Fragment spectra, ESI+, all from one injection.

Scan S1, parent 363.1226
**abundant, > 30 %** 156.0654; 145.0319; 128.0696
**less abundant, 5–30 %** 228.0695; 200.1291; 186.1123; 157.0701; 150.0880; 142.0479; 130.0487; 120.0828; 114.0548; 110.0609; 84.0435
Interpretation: By mass alone: 156.0654 C7H10NO3+, 114.0548 C5H8NO2+. No formula scored well. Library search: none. Retention 1.6 min.

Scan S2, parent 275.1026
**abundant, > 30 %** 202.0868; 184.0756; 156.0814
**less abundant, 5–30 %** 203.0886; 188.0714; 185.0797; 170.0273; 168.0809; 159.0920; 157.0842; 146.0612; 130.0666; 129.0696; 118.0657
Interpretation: By mass alone: 159.0920 C10H11N2+, 129.0696 C10H9+. No formula scored well. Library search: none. Retention 1.6 min.

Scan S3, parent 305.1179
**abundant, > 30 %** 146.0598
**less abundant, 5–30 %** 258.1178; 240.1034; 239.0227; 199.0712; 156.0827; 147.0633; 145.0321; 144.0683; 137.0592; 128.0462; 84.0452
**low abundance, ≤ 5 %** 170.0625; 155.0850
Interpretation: Best ion formula, uncertain: C12H21N2O5S+. This scan alone may not settle the call. Retention 1.6 min.
Chance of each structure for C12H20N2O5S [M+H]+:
- 7% C=CCSCC(NC(=O)CCC(N)C(=O)OC)C(=O)O (in silico)
- 3% C=CCSCC(NC(=O)CCCC(N)C(=O)O)C(=O)O (in silico)
- 90% none of these

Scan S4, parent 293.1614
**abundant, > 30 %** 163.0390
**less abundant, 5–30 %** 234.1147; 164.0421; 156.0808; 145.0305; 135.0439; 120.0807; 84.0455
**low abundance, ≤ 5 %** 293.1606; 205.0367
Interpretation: [M+H]+ of C14H20N4O3; a weak lead is Caffeoylagmatine, NC(N)=NCCCCNC(=O)C=Cc1ccc(O)c(O)c1 or something close to it. Likely class: Cinnamic acids and derivatives. Retention 1.8 min.
Chance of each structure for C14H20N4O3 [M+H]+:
- 42% Caffeoylagmatine, NC(N)=NCCCCNC(=O)C=Cc1ccc(O)c(O)c1
- 4% NCCCCN=C(N)NC(=O)C=Cc1ccc(O)c(O)c1
- 54% none of these

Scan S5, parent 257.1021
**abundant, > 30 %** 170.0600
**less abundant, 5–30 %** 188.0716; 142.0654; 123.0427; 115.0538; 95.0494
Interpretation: By mass alone: 142.0654 C10H8N+, 95.0494 C6H7O+. No formula scored well. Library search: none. Retention 1.8 min.

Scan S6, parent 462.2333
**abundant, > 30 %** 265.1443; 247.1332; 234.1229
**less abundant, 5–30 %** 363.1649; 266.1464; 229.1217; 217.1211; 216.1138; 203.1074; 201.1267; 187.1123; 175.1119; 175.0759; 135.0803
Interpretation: [M+NH4]+ of C21H32O10; a weak lead is dihydrophaseic acid 4-O-glucoside, CC(C=CC1(O)C2(C)COC1(C)CC(OC1OC(CO)C(O)C(O)C1O)C2)=CC(=O)O or something close to it. Retention 1.9 min.
Chance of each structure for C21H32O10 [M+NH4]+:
- 32% dihydrophaseic acid 4-O-glucoside, CC(C=CC1(O)C2(C)COC1(C)CC(OC1OC(CO)C(O)C(O)C1O)C2)=CC(=O)O
- 13% CC1C2(OC3OC(CO)C(O)C(O)C3O)CC34CC(=O)OC3(CC(O)C4C)C1(C)CO2
- 55% none of these

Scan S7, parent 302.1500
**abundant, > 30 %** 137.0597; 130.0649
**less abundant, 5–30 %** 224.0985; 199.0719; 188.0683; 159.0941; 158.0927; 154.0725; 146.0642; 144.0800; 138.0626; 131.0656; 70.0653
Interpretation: Ion C16H20N3O3+, likely [M+H]+ of C16H19N3O3; structure open. This scan alone may not settle the call. Retention 2.1 min.
Chance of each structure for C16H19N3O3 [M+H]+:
- 17% CC(NC(=O)C1Cc2c([nH]c3ccccc23)C(C)N1)C(=O)O (in silico)
- 83% none of these

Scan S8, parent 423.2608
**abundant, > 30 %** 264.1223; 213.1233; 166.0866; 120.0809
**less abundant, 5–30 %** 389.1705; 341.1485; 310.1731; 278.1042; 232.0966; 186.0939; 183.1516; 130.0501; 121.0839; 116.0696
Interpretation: Ion C21H35N4O5+, likely [M+H]+ of C21H34N4O5; structure open. This scan alone may not settle the call. Retention 2.4 min.
Chance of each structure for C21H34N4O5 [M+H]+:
- 7% CCC(C)C(NC(=O)C1CCCN1)C(=O)N1CCCC1C(=O)N1CCCC1C(=O)O (in silico)
- 4% CC(C)CC(NC(=O)C1CCCN1)C(=O)N1CCCC1C(=O)N1CCCC1C(=O)O (in silico)
- 89% none of these

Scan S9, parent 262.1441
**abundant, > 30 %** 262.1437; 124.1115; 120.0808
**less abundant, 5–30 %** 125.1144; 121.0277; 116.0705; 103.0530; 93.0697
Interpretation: [M+H]+ of C15H19NO3; a weak lead is Cochlearine, CN1C2CCC1CC(OC(=O)c1cccc(O)c1)C2 or something close to it. Retention 2.4 min.
Chance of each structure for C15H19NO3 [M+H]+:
- 38% Cochlearine, CN1C2CCC1CC(OC(=O)c1cccc(O)c1)C2
- 30% O-(4-Hydroxybenzoyl)tropine, CN1C2CCC1CC(OC(=O)c1ccc(O)cc1)C2
- 32% none of these

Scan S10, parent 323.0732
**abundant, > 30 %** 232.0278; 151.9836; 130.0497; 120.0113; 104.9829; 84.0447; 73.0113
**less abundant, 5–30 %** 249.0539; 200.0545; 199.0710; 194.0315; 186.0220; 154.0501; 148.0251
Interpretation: [M+H]+ of C11H18N2O5S2; best candidate, uncertain: gamma-glutamyl-S-allylmercaptocysteine, C=CCSSCC(NC(=O)CCC(N)C(=O)O)C(=O)O. Likely class: Carboxylic acids and derivatives. Retention 2.5 min.
Chance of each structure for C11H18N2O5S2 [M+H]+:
- 68% gamma-glutamyl-S-allylmercaptocysteine, C=CCSSCC(NC(=O)CCC(N)C(=O)O)C(=O)O
- 32% none of these

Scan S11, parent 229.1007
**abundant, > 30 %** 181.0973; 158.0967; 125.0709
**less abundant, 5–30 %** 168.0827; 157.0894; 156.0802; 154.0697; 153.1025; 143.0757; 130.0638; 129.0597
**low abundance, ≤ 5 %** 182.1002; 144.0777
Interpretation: Losses from the precursor: CH4S to 181.0973. [M+H]+ of C10H16N2O2S; a weak lead is cyclo(methionylpropyl), CSCCC1NC(=O)C2CCCN2C1=O or something close to it. This scan alone may not settle the call. Retention 2.6 min.
Chance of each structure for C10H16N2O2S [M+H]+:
- 55% cyclo(methionylpropyl), CSCCC1NC(=O)C2CCCN2C1=O
- 45% none of these

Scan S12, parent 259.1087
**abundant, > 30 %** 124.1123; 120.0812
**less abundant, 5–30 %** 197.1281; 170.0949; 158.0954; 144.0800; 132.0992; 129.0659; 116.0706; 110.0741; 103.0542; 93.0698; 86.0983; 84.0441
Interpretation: Best ion formula, uncertain: C14H15N2O3+. Retention 2.6 min.

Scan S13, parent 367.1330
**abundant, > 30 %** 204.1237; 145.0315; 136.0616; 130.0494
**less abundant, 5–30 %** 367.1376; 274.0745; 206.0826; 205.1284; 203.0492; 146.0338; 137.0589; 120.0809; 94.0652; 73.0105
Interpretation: By mass alone: 136.0616 C5H6N5+, 130.0494 C5H8NO3+, 120.0809 C8H10N+, 94.0652 C6H8N+. No formula scored well. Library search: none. Retention 2.7 min.

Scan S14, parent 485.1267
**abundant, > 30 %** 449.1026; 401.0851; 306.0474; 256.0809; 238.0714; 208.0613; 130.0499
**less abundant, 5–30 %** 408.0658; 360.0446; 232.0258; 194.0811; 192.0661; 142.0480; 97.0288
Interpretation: By mass alone: 130.0499 C5H8NO3+, 97.0288 C5H5O2+. No formula scored well. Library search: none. Retention 2.7 min.

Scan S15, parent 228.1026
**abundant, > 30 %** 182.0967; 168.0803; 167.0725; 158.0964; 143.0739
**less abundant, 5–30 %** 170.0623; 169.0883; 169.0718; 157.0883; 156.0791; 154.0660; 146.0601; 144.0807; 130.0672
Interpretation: Losses from the precursor: CH2O2 to 182.0967, C2H4O2 to 168.0803. Best ion formula, uncertain: C14H14NO2+. This scan alone may not settle the call. Retention 2.7 min.

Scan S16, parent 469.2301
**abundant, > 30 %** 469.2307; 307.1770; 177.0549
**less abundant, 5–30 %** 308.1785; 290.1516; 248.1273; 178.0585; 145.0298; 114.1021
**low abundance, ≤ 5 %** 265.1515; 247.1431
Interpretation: Losses from the precursor: C6H10O5 to 307.1770. Ion C21H33N4O8+, likely [M+H]+ of C21H32N4O8; structure open. Retention 2.8 min.

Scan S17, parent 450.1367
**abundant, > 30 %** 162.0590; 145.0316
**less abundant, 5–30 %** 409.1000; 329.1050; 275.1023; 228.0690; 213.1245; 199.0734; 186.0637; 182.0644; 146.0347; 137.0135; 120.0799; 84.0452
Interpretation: Ion C17H28N3O7S2+, likely [M+H]+ of C17H27N3O7S2; structure open. Retention 3.0 min.
Chance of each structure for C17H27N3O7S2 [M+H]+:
- 17% C=CCSCC(NC(=O)CCC(N)C(=O)NC(C[S+]([O-])CC=C)C(=O)O)C(=O)O (in silico)
- 7% CC=CSCC(NC(=O)C(CS(=O)C=CC)NC(=O)CCC(N)C(=O)O)C(=O)O
- 76% none of these

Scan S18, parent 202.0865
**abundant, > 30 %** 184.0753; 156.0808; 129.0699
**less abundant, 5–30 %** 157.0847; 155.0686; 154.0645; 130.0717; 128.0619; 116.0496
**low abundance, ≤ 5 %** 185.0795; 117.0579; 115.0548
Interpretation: Losses from the precursor: H2O to 184.0753, CH2O2 to 156.0808. By mass alone: 156.0808 C11H10N+, 129.0699 C10H9+, 116.0496 C8H6N+. Candidate ion formulas, none certain: C12H12NO2+ 0.97. The first would be C12H11NO2 as [M+H]+. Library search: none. Retention 3.1 min.

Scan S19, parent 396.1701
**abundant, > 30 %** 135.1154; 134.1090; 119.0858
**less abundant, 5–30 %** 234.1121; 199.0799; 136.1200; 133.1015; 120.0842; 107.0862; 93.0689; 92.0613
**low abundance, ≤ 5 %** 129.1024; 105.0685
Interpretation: By mass alone: 133.1015 C10H13+, 119.0858 C9H11+. No formula scored well. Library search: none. Retention 3.1 min.

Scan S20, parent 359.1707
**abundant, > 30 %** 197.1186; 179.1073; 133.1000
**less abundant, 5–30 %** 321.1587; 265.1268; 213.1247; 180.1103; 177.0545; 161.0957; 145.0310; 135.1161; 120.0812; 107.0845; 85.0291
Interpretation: Losses from the precursor: C6H10O5 to 197.1186, C6H12O6 to 179.1073. By mass alone: 161.0957 C11H13O+, 120.0812 C8H10N+. No formula scored well. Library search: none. Retention 3.2 min.

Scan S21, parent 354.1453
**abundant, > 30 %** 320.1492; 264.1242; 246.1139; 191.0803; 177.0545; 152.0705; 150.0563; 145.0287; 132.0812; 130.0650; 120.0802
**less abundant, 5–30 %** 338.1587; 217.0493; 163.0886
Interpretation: Best ion formula, uncertain: C19H20N3O4+. This scan alone may not settle the call. Retention 3.3 min.

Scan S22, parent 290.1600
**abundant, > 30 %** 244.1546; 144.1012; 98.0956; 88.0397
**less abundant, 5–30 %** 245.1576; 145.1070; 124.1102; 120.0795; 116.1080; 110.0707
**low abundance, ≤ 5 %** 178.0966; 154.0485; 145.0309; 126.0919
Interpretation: Losses from the precursor: CH2O2 to 244.1546, C6H10O4 to 144.1012. Best ion formula, uncertain: C13H24NO6+. This spectrum alone may not be enough to confirm it. Retention 3.3 min.

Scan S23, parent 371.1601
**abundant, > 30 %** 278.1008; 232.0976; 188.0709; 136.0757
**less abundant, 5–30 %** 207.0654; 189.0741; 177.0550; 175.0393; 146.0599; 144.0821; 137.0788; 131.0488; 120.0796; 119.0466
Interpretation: By mass alone: 136.0757 C8H10NO+, 131.0488 C9H7O+. No formula scored well. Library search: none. Retention 3.3 min.

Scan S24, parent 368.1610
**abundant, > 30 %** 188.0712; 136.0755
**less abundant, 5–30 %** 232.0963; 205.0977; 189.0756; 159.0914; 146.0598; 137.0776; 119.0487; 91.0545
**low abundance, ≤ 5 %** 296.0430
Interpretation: [M+H]+ of C20H21N3O4; probably YW dipeptide, NC(Cc1ccc(O)cc1)C(=O)NC(Cc1c[nH]c2ccccc12)C(=O)O or a near isomer. Retention 3.3 min.
Chance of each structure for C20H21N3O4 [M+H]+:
- 73% YW dipeptide, NC(Cc1ccc(O)cc1)C(=O)NC(Cc1c[nH]c2ccccc12)C(=O)O
- 27% none of these

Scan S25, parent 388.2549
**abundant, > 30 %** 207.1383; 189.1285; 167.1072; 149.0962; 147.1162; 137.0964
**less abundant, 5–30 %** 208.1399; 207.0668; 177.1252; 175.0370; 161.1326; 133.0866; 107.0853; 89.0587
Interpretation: [M+NH4]+ of C16H34O9, probably Octaethylene glycol, OCCOCCOCCOCCOCCOCCOCCOCCO. Likely class: Organooxygen compounds. This scan alone may not settle the call. Retention 3.3 min.
Chance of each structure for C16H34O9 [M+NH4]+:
- 84% Octaethylene glycol, OCCOCCOCCOCCOCCOCCOCCOCCO
- 16% none of these

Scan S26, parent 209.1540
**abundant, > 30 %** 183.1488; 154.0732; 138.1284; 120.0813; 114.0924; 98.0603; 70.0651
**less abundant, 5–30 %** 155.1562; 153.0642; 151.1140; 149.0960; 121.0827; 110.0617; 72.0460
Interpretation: By mass alone: 149.0960 C10H13O+. No formula scored well. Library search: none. Retention 3.4 min.

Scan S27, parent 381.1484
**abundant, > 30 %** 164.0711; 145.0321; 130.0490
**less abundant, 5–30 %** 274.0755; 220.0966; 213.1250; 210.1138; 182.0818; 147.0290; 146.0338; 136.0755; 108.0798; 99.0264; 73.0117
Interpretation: By mass alone: 147.0290 C5H7O5+, 136.0755 C8H10NO+. No formula scored well. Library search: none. Retention 3.4 min.

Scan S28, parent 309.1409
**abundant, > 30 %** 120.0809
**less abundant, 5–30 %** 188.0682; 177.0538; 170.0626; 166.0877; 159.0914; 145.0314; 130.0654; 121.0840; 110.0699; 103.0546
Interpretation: By mass alone: 159.0914 C10H11N2+, 130.0654 C9H8N+, 120.0809 C8H10N+, 103.0546 C8H7+. Candidate ion formulas, none certain: C10H21N4O7+ 0.08. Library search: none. Retention 3.4 min.

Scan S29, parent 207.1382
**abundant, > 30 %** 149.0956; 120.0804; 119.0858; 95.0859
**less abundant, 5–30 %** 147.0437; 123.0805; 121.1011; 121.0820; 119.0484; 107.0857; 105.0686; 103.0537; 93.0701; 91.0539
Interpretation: By mass alone: 149.0956 C10H13O+, 123.0805 C8H11O+, 121.1011 C9H13+, 119.0858 C9H11+, 107.0857 C8H11+, 95.0859 C7H11+, 93.0701 C7H9+, 91.0539 C7H7+. No formula scored well. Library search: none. Retention 3.4 min.

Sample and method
Source given for the study: food metagenome
MS platform: maXis
Sample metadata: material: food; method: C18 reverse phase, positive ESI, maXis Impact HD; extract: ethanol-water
Data set: GFOP - Food - Plate1-26;28
